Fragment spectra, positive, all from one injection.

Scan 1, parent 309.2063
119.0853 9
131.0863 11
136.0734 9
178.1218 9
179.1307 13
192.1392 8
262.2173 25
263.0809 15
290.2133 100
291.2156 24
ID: Tentative composition C18H29O4+. A better scan would help confirm this. Elutes at 4.2 min.

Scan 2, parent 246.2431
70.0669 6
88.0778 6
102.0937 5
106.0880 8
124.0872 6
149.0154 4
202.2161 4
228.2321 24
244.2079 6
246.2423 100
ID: Neutral losses: H2O to 228.2321. No confident formula. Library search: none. Elutes at 4.6 min.

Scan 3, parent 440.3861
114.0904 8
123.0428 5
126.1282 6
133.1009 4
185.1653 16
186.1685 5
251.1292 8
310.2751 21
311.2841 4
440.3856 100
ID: Low-mass fragments fit 126.1282 C8H16N+. No confident formula. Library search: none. Elutes at 4.6 min.

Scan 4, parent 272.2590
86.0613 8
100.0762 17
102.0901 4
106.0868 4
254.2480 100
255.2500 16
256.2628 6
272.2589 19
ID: Likely formula C16H33NO2 ([M+H]+, ion C16H34NO2+). Confidence 0.80. Elutes at 5.3 min.
Peaks:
86.0613 C4H8NO+
100.0762 C5H10NO+
106.0868 C4H12NO2+
254.2480 C16H32NO+ loss of H2O
272.2589 C16H34NO2+ (precursor)
Candidates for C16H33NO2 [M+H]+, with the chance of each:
0.11 CCCCCCCCCCCCN1CCOC(O)C1 (in silico)
0.89 not listed

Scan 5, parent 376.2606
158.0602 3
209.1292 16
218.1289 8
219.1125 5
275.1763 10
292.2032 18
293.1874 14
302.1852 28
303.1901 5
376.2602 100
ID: The ion is C21H34N3O3+. Class: Benzene and substituted derivatives. Confidence 0.94. Elutes at 5.5 min.
Peaks:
158.0602 C10H8NO+
209.1292 C11H17N2O2+
218.1289 C12H16N3O+
275.1763 C16H23N2O2+
292.2032 C16H26N3O2+ loss of C5H8O
293.1874 C16H25N2O3+ loss of C5H9N
376.2602 C21H34N3O3+ (precursor)

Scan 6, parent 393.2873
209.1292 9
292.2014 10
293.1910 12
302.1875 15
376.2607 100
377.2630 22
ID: [M+NH4]+ of C21H33N3O3; best candidate, uncertain: CC(C)(C)C(=O)Nc1cc(NC(=O)C(C)(C)C)cc(NC(=O)C(C)(C)C)c1. Class: Benzene and substituted derivatives. Confidence 0.67. Elutes at 5.5 min.
Peaks:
209.1292 C11H17N2O2+
293.1910 C19H23N3+•
376.2607 C21H34N3O3+ loss of NH3
Candidates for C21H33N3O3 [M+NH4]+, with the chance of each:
0.67 CC(C)(C)C(=O)Nc1cc(NC(=O)C(C)(C)C)cc(NC(=O)C(C)(C)C)c1
0.05 N-[3,5-bis(2-methylbutanoylamino)phenyl]-2-methylbutanamide, CCC(C)C(=O)Nc1cc(NC(=O)C(C)CC)cc(NC(=O)C(C)CC)c1
0.28 not listed

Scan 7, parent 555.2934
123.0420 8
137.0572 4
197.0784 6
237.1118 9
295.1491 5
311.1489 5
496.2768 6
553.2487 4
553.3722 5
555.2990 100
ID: Tentative composition C30H44NaO8+. Confidence 0.78. Elutes at 6.3 min.
Peaks:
197.0784 C8H14NaO4+
295.1491 C23H19+
555.2990 C30H44NaO8+ (precursor)

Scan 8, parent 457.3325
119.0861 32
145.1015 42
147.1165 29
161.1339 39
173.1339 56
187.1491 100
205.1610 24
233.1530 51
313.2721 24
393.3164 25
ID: Likely formula C29H44O4 ([M+H]+, ion C29H45O4+). Confidence 0.84. Elutes at 6.4 min.
Peaks:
119.0861 C9H11+
145.1015 C11H13+
161.1339 C12H17+
173.1339 C13H17+
187.1491 C14H19+
393.3164 C28H41O+ loss of CH2O2 + H2O
Candidates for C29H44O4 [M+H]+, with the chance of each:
0.19 30-Norhederagenin, C=C1CCC2(C(=O)O)CCC3(C)C(=CCC4C5(C)CCC(O)C(C)(CO)C5CCC43C)C2C1
0.04 CC1CCCC2(C(=O)O)CCC3(C)C(=CCC4C5(C)CC(O)C(=O)C(C)(C)C5CCC43C)C12
0.77 not listed

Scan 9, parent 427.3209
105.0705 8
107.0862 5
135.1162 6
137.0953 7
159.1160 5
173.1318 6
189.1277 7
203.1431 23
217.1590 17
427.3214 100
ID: Likely formula C28H42O3 ([M+H]+, ion C28H43O3+). Elutes at 6.4 min.

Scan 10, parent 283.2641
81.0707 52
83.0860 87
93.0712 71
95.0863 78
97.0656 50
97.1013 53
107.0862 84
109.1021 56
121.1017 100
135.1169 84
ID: Likely formula C18H34O2 ([M+H]+, ion C18H35O2+). Class: Fatty Acyls. Confidence 0.85. Elutes at 7.0 min.
Peaks:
81.0707 C6H9+
83.0860 C6H11+
93.0712 C7H9+
95.0863 C7H11+
97.0656 C6H9O+
97.1013 C7H13+
107.0862 C8H11+
109.1021 C8H13+
121.1017 C9H13+
135.1169 C10H15+

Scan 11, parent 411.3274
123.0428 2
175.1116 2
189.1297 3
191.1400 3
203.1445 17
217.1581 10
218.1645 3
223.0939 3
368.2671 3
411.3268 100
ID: Tentative composition C28H43O2+. A better scan would help confirm this. Elutes at 7.4 min.

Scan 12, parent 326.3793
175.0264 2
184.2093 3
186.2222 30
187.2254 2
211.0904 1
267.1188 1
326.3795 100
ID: Tentatively Didecyl-dimethylammonium, CCCCCCCCCC[N+](C)(C)CCCCCCCCCC or a related isomer (C22H48N, [M]+). Class: Organonitrogen compounds. A better scan would help confirm this. Confidence 0.59. Elutes at 7.4 min.
Peaks:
186.2222 C12H28N+
326.3795 C22H48N+ (precursor)
Candidates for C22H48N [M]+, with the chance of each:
0.59 Didecyl-dimethylammonium, CCCCCCCCCC[N+](C)(C)CCCCCCCCCC
0.41 not listed

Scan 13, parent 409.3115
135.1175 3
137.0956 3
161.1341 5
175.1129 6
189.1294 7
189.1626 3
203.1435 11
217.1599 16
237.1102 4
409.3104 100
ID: Likely formula C28H40O2 ([M+H]+, ion C28H41O2+). Confidence 0.79. Elutes at 7.6 min.
Peaks:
135.1175 C10H15+
161.1341 C12H17+
175.1129 C12H15O+
203.1435 C14H19O+
217.1599 C15H21O+
409.3104 C28H41O2+ (precursor)
Candidates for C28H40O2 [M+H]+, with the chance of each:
0.17 CC1CC(=O)CC2(C)C1CCC1(C)C2CC=C2C3=C(CCC(C)(C)C3=O)CCC21C
0.10 CC1(C)CC(=O)C2=C(C1)C1=CCC3C(C)(CCC4C(C)(C)C(=O)CCC43C)C1CC2
0.73 not listed

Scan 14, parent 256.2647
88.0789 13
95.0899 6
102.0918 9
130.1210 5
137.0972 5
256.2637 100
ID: Likely formula C16H33NO ([M+H]+, ion C16H34NO+). Elutes at 7.7 min.

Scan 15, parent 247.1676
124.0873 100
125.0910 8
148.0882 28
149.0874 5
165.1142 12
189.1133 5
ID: Tentative composition C12H19N6+. Confidence 0.74. Elutes at 8.7 min.
Peaks:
124.0873 C6H10N3+
148.0882 C8H10N3+ loss of C4H9N3
165.1142 C8H13N4+ loss of C4H6N2

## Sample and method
Species: Rhinoceros unicornis
Mass spectrometer: maXis
Study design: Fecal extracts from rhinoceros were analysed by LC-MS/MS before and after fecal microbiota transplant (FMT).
Extract: methanol
Method: maXis C18 UHPLC positive
Material: feces
Title: SD Zoo - Rhino FMT - Maxis
